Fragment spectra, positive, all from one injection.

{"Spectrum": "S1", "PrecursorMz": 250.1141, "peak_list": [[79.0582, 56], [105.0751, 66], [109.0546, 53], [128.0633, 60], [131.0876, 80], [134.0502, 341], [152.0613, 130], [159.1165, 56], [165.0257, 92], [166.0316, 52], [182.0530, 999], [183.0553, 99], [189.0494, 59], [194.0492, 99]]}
Tentative composition C11H16N5S+. This scan alone may not settle the call. Some main peaks are unassigned, so the spectrum may be mixed. Retention time: 4.7 min.

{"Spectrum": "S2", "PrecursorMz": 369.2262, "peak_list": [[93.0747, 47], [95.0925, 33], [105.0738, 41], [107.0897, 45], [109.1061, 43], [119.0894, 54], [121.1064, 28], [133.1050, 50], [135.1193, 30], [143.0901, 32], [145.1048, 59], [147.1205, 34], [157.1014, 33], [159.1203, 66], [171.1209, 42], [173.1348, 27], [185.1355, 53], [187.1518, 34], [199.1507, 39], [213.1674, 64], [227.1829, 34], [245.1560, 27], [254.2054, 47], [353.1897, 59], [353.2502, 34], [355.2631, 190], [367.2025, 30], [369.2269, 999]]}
Composition C18H34NaO6+; not identified further. Another ion of the same compound would help confirm this. Retention time: 4.8 min.

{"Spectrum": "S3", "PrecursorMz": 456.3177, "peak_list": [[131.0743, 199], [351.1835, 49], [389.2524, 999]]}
Tentative composition C21H46NO9+. This scan alone may not settle the call. Retention time: 4.8 min.

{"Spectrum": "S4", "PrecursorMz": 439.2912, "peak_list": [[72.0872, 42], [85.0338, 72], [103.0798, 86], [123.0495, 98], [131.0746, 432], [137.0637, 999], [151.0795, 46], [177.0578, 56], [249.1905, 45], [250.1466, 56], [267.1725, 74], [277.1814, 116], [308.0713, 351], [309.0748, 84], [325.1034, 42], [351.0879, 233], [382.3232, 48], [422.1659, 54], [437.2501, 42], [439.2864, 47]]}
Tentative composition C21H43O9+. Another ion of the same compound would help confirm this. Some main peaks are unassigned, so the spectrum may be mixed. Retention time: 4.8 min.

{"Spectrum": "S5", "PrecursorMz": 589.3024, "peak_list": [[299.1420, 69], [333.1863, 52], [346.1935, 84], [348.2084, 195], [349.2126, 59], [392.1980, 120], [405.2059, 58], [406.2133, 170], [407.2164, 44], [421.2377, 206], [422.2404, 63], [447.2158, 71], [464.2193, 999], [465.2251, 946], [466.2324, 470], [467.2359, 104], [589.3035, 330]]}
Ion C33H41N4O6+, likely [M+H]+ of C33H40N4O6; structure open. Likely class: Tetrapyrroles and derivatives. (p = 0.87). Retention time: 4.9 min.
Peak assignments: m/z 589.3035 precursor; m/z 466.2324 C30H30N2O3+•; m/z 465.2251 C30H29N2O3+; m/z 421.2377 C22H33N2O6+; m/z 406.2133 C21H30N2O6+•; m/z 405.2059 C21H29N2O6+; m/z 392.1980 C20H28N2O6+•; m/z 348.2084 C19H28N2O4+•; m/z 346.1935 C22H24N3O+; m/z 333.1863 C18H25N2O4+; m/z 299.1420 C17H19N2O3+
Chance of each structure for C33H40N4O6 [M+H]+: CC=C1C(=CC2=NC(=Cc3[nH]c(CC4NC(=O)C(CC)=C4C)c(C)c3CCC(=O)O)C(CCC(=O)O)=C2C)NC(=O)C1C (in silico) (0.13); something else (0.87)

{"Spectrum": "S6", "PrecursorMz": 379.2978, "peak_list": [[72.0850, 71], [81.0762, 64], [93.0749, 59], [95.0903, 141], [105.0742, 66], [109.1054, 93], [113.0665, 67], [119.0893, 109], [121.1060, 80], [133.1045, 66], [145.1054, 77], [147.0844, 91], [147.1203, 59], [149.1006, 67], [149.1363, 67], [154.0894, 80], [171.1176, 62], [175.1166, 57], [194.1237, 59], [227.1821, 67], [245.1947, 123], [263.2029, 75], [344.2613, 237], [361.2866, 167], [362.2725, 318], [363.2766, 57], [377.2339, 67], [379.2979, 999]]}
Tentative composition C22H39N2O3+. This scan alone may not settle the call. Retention time: 5.0 min.

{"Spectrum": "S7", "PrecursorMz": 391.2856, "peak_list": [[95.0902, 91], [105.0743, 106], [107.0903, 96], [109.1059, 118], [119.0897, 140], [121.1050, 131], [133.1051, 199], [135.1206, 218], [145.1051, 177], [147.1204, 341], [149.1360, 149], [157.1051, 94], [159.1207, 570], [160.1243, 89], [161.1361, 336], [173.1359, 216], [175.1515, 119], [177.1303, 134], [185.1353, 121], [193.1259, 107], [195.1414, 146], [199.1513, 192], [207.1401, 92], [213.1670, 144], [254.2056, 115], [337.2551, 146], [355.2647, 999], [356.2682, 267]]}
Composition C24H39O4+; not identified further. This scan alone may not settle the call. Some main peaks are unassigned, so the spectrum may be mixed. Retention time: 5.0 min.

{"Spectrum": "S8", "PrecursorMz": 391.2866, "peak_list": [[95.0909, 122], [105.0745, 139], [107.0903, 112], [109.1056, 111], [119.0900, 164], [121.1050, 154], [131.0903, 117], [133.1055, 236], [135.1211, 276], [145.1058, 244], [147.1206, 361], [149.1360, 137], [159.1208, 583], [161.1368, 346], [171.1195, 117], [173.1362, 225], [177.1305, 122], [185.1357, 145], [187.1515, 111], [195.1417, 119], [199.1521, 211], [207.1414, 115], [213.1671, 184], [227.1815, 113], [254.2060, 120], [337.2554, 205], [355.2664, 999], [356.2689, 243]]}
Composition C24H39O4+; not identified further. This scan alone may not settle the call. Some main peaks are unassigned, so the spectrum may be mixed. Retention time: 5.0 min.

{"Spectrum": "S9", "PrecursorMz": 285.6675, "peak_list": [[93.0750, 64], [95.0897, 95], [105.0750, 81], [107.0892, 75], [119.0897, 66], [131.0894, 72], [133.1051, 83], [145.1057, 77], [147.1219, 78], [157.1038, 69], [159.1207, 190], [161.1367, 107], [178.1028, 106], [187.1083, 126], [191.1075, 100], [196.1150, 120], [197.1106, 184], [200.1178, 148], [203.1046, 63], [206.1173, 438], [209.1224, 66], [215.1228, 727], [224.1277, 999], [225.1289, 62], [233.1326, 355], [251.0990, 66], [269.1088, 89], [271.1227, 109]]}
Formula: undetermined. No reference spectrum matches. Retention time: 5.0 min.

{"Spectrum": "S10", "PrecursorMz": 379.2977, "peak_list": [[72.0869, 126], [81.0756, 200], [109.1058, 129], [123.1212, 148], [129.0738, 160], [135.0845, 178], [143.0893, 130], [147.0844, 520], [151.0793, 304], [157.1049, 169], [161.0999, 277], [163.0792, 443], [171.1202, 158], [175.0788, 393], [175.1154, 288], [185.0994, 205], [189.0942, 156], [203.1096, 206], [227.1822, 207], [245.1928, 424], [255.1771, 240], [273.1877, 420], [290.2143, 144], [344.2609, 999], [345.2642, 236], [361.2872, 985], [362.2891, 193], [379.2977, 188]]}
Tentative composition C22H39N2O3+. Some main peaks are unassigned, so the spectrum may be mixed. Retention time: 5.1 min.

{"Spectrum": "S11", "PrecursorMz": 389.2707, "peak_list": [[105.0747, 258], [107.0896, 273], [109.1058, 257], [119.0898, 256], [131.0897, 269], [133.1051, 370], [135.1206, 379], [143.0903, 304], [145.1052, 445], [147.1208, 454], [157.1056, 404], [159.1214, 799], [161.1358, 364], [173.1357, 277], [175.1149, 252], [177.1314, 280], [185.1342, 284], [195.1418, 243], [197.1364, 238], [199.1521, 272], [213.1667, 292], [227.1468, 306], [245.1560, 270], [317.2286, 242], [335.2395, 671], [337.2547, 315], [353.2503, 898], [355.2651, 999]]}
Composition C24H37O4+; not identified further. Some main peaks are unassigned, so the spectrum may be mixed. Retention time: 5.1 min.

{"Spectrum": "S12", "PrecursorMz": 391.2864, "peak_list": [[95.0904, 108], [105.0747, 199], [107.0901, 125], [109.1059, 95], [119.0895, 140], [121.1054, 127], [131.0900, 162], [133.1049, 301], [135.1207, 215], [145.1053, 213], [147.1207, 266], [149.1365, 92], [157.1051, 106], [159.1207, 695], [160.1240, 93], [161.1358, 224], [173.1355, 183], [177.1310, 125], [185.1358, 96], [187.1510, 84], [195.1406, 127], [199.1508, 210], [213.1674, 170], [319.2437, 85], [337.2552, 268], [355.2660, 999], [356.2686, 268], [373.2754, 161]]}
Composition C24H39O4+; not identified further. This scan alone may not settle the call. Some main peaks are unassigned, so the spectrum may be mixed. Retention time: 5.2 min.

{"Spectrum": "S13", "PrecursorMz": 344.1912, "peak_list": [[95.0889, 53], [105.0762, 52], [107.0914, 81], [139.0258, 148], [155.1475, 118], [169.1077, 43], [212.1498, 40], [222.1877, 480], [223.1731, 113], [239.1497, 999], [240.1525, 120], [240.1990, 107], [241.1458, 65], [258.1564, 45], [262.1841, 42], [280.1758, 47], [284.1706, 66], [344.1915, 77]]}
Tentative composition C17H30NO4S+. (p = 0.57). Retention time: 5.2 min.
Peak assignments: m/z 344.1915 precursor; m/z 284.1706 C15H26NO2S+ (loss of C2H4O2); m/z 280.1758 C16H26NOS+ (loss of CH2O2 + H2O); m/z 262.1841 C16H24NO2+ (loss of CH6O2S); m/z 258.1564 C13H24NO2S+ (loss of C4H6O2); m/z 241.1458 C13H21O4+; m/z 240.1990 C14H26NO2+; m/z 239.1497 C14H23OS+; m/z 223.1731 C14H23O2+; m/z 222.1877 C14H24NO+; m/z 212.1498 C12H22NS+

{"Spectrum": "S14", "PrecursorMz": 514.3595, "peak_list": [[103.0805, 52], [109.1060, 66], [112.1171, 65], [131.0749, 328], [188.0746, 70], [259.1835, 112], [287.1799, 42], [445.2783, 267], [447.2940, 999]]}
Tentative composition C24H52NO10+. This scan alone may not settle the call. Retention time: 5.2 min.

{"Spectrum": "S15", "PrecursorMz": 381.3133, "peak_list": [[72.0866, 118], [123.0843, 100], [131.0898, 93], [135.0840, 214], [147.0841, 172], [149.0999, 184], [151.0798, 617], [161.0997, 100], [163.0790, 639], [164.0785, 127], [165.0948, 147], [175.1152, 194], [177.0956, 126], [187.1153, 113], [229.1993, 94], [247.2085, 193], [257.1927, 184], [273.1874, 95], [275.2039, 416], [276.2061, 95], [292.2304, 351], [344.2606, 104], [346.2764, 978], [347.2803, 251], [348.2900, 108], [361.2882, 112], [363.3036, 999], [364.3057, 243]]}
Tentative composition C22H41N2O3+. This scan alone may not settle the call. Some main peaks are unassigned, so the spectrum may be mixed. Retention time: 5.3 min.

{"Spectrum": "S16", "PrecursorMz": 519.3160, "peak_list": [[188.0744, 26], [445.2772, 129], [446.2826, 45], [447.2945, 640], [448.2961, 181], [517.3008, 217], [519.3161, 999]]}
Tentative composition C24H48NaO10+. This scan alone may not settle the call. Retention time: 5.3 min.

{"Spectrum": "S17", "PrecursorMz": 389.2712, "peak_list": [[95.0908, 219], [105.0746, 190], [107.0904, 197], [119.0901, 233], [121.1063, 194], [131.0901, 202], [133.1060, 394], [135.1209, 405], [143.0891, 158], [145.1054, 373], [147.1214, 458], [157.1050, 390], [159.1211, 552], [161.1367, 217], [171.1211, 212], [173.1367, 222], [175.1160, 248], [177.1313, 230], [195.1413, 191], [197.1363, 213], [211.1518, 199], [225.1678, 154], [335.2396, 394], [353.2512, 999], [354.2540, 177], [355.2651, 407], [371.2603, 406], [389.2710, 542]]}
Composition C24H37O4+; not identified further. This scan alone may not settle the call. Some main peaks are unassigned, so the spectrum may be mixed. Retention time: 5.3 min.

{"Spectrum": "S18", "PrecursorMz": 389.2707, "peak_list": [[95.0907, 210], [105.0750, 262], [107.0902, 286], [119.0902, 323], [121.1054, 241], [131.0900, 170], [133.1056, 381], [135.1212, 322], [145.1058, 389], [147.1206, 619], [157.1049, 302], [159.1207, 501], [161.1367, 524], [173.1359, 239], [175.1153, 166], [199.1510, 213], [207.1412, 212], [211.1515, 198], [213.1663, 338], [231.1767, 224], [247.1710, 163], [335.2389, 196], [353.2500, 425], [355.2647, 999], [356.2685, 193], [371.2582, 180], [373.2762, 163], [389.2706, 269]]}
Composition C24H37O4+; not identified further. This scan alone may not settle the call. Some main peaks are unassigned, so the spectrum may be mixed. Retention time: 5.4 min.

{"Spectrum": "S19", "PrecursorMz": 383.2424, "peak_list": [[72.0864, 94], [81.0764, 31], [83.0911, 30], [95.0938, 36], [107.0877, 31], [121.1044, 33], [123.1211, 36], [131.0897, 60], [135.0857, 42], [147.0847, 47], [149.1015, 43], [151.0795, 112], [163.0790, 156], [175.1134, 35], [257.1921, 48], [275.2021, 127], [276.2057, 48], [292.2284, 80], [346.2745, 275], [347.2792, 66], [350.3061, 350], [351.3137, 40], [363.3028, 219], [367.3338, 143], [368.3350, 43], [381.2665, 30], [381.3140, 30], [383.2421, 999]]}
Formula: undetermined. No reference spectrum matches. Retention time: 5.4 min.

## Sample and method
Sample origin: Mus musculus
Mass spectrometer: impact
Method: LC-MS C18 positive ESI, maXis Impact
Latitude and longitude as deposited: 32.84 N, 117.26 W
Time: day 3 post-infection
Extract: 50% methanol
Infection phase: post
Material: feces
Health: healthy
Treatment: uninfected control
